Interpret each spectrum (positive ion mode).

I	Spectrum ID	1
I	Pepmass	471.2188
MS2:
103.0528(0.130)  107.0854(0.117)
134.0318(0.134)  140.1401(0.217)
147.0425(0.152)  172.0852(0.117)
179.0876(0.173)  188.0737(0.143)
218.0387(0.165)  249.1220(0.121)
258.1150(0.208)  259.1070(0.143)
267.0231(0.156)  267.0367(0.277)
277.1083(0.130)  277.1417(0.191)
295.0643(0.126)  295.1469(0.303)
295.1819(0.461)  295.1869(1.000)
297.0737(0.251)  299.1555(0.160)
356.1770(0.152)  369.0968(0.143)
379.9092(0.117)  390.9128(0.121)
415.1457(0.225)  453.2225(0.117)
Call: Losses from the precursor: C6H8O6 to 295.1869. Small ions: 107.0854 C8H11+. It comes off at 3.7 min. CE 15.

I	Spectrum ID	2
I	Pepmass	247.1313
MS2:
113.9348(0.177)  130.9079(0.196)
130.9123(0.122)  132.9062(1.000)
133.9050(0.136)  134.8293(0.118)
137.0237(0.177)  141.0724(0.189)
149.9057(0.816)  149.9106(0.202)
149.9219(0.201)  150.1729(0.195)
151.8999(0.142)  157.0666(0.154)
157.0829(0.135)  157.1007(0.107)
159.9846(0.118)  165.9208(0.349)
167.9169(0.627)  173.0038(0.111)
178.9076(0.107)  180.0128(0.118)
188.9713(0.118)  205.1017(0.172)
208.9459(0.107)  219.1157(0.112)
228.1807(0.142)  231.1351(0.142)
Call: Best ion formula, uncertain: C15H19O3+. May be an in-source fragment. Much of the strong signal is not assigned to this ion. The spectrum may be mixed. It comes off at 4.3 min. CE 15.

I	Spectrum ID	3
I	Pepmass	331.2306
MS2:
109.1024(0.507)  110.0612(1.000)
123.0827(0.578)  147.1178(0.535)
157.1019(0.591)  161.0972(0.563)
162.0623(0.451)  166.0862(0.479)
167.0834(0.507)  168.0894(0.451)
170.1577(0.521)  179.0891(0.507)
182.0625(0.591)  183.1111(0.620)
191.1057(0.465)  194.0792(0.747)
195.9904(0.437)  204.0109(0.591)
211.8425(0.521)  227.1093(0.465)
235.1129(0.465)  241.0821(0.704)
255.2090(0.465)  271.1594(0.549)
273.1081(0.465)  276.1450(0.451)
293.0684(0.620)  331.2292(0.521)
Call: Best ion formula, uncertain: C17H32NO5+. What was isolated is the M+1 isotope of that ion. It comes off at 6.1 min. CE 15.

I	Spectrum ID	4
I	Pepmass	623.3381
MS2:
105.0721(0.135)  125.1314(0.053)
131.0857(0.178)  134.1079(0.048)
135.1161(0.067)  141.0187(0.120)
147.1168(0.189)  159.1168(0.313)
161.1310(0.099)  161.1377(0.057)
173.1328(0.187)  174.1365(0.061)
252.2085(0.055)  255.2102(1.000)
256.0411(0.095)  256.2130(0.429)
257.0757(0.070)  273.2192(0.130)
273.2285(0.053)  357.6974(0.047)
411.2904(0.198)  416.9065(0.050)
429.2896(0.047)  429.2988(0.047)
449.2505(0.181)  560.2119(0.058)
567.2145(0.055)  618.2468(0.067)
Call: Likely formula C33H50O11 ([M+H]+, ion C33H51O11+). Class: Steroids and steroid derivatives. Estimated probability 0.88. It comes off at 7.9 min. CE 15.
Annotated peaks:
- m/z 125.1314 C9H17+
- m/z 131.0857 C10H11+
- m/z 135.1161 C10H15+
- m/z 141.0187 C6H5O4+
- m/z 147.1168 C11H15+
- m/z 159.1168 C12H15+
- m/z 173.1328 C13H17+
- m/z 255.2102 C19H27+
- m/z 273.2192 C19H29O+
- m/z 411.2904 C27H39O3+
- m/z 429.2988 C27H41O4+
- m/z 449.2505 C25H37O7+
Possible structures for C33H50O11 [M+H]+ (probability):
- CC1C2C(CC3C4CCC5CC(OC6OC(C(=O)O)C(O)C(O)C6O)CCC5(C)C4CCC32C)OC12CCC(C(=O)O)CO2 (in silico), p=0.14
- other, p=0.86

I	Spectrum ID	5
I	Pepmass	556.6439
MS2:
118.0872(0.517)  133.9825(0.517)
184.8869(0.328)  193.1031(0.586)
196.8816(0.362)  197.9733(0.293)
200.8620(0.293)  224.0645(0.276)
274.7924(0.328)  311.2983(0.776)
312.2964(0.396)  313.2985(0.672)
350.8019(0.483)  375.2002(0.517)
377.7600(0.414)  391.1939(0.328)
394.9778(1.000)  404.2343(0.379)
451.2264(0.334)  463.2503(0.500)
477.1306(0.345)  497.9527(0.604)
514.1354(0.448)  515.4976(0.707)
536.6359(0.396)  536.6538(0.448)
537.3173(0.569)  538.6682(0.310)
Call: Losses from the precursor: HF to 536.6359. Small ions: 118.0872 C5H12NO2+. The spectrum may be mixed. It comes off at 8.9 min. CE 15.

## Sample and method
Instrument: Waters SYNAPT G2-S
